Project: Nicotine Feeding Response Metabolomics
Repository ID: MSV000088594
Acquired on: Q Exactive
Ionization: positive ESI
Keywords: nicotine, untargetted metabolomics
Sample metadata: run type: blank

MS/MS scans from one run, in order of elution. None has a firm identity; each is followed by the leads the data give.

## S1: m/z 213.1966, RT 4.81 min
69.070 [24] [C5H9+]
73.040 [31] [C2H5N2O+]
81.070 [41] [C6H9+]
95.086 [100] [C7H11+]
97.065 [24] [C6H9O+]
100.112 [29] [C6H14N+]
109.101 [44] [C8H13+]
161.133 [52]
179.144 [27]
213.196 [41] [precursor]
Likely formula C12H24N2O ([M+H]+, ion C12H25N2O+). (p = 0.76).
Candidates for C12H24N2O [M+H]+, with the chance of each: C=CCCCCCCCCCNC(N)=O (in silico) (20%); not listed (80%)

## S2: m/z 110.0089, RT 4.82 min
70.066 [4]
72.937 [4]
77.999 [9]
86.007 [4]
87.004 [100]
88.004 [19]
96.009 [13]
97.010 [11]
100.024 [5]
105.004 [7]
Probably not a sample metabolite as such: magnesium adduct ion, MgC3H4NO2+. (p = 0.94)

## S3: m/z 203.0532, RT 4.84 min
90.977 [8]
109.011 [7] [C6H5S+]
109.065 [4]
113.964 [4]
125.006 [26] [C6H5OS+]
133.975 [4]
162.007 [5]
176.972 [4]
186.050 [35]
203.053 [100] [precursor]
[M+H]+ of C12H10OS, probably Diphenylsulfoxide, [O-][S+](c1ccccc1)c1ccccc1. Likely class: Benzene and substituted derivatives. (p = 0.84).
Candidates for C12H10OS [M+H]+, with the chance of each: Diphenylsulfoxide, [O-][S+](c1ccccc1)c1ccccc1 (84%); not listed (16%)

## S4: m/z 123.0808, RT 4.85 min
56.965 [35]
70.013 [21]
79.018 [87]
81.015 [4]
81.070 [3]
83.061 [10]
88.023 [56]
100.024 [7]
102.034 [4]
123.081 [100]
Likely formula C8H10O ([M+H]+, ion C8H11O+).

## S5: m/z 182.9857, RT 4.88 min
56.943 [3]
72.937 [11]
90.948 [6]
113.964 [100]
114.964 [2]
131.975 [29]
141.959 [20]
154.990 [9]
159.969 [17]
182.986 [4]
Likely inorganic or metal-containing ion. (p = 0.80)

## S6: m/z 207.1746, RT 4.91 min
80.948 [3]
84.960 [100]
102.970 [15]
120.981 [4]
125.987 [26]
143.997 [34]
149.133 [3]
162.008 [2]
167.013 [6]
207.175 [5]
Ion formula probably C14H23O+. A better scan would help confirm this. Some main peaks are unassigned, so the spectrum may be mixed.

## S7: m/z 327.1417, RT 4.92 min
80.948 [14]
91.891 [10]
121.063 [41] [C6H10NaO+]
123.042 [34] [C5H8NaO2+]
137.058 [100] [C6H10NaO2+]
164.081 [20]
197.079 [73] [C8H14NaO4+]
236.878 [10]
264.873 [20]
327.141 [32] [precursor]
Likely formula C14H24O7 ([M+Na]+, ion C14H24NaO7+). A better scan would help confirm this. (p = 0.81)

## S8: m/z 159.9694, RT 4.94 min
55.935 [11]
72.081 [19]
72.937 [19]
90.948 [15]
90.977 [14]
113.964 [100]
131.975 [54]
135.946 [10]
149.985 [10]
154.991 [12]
Likely inorganic or metal-containing ion. (p = 0.80)

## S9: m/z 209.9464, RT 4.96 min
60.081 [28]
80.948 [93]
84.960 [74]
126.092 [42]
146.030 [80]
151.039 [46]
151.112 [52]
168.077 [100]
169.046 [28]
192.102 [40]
Formula: undetermined. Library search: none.

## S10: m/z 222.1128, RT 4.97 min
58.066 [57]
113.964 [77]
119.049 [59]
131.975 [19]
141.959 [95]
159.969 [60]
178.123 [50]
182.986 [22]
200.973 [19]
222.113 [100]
Ion formula probably C12H16NO3+.

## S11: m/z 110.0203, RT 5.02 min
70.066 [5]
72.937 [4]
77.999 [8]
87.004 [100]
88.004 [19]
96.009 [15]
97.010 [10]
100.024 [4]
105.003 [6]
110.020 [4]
Probably not a sample metabolite as such: magnesium adduct ion, MgC2H4N3O+. A better scan would help confirm this. (p = 0.89)

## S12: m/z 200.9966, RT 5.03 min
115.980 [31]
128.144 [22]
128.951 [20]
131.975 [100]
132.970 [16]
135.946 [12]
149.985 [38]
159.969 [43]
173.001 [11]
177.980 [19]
Likely inorganic or metal-containing ion. (p = 0.80)

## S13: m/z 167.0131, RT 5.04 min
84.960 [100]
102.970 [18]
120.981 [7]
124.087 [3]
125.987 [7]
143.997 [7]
Likely inorganic or metal-containing ion. (p = 0.80)

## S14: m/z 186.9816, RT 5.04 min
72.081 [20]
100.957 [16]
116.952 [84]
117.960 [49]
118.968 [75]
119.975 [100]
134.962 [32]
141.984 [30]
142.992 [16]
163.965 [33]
Likely inorganic or metal-containing ion. (p = 0.80)

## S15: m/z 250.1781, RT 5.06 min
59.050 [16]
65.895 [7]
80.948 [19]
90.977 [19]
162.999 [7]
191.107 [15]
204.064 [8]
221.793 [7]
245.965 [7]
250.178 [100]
Composition C13H25NNaO2+; not identified further. Another ion of the same compound would help confirm this.
